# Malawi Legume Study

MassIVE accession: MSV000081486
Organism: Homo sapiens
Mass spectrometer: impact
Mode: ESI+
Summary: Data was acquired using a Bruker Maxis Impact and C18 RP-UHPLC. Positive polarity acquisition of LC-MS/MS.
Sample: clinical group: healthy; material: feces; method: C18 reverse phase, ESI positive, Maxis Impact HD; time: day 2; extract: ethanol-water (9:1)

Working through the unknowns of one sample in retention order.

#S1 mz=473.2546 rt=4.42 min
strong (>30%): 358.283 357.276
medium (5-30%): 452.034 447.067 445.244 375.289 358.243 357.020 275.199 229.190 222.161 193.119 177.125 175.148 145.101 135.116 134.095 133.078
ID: Likely formula C24H40O7S ([M+H]+, ion C24H41O7S+). Much of the strong signal is not assigned to this ion.

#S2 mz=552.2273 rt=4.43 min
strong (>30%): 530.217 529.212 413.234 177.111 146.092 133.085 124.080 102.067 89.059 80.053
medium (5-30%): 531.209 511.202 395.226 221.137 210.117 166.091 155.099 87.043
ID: By mass alone: 89.059 C4H9O2+, 87.043 C4H7O2+. Often a marker: 89.059 (polyethylene glycol unit); isomers are possible.

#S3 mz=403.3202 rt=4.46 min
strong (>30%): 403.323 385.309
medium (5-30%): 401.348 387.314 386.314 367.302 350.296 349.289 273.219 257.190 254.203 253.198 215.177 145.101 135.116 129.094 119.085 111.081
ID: [M+H-2H2O]+ of C26H46O5; a weak lead is CC(CCC(O)CCO)C1CCC2C3C(O)CC4CC(O)CCC4(C)C3CC(O)C12C or something close to it. Likely class: Steroids and steroid derivatives.
Fragment ions: 111.081 C7H11O+ | 119.085 C9H11+ | 135.116 C10H15+ | 145.101 C11H13+ | 257.190 C18H25O+ | 273.219 C19H29O+ | 349.289 C26H37+ | 367.302 C26H39O+ | 385.309 C26H41O2+ | 403.323 C26H43O3+ (precursor)

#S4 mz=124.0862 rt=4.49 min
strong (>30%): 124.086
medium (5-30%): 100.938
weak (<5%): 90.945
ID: Tentative composition C6H10N3+. This scan alone may not settle the call.

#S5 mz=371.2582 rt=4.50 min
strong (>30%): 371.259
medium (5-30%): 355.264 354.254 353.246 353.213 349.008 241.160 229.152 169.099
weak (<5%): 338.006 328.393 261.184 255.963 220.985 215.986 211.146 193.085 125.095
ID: Ion formula C24H35O3+; adduct and structure open.

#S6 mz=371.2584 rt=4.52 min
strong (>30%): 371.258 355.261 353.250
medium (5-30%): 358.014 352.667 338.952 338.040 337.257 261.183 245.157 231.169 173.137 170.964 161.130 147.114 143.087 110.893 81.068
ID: Ion formula C24H35O3+; adduct and structure open.

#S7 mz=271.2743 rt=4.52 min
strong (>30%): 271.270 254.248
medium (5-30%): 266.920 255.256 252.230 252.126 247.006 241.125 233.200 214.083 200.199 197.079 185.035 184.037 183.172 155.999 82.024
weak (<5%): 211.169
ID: Precursor loses NH3 to 254.248.

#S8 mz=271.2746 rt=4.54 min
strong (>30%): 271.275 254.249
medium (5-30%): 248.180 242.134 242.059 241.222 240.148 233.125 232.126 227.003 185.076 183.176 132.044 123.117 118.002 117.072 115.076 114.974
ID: [M+H]+ of C16H34N2O; a weak lead is putrescine-C12:0, CCCCCCCCCCCC(=O)NCCCCN or something close to it.
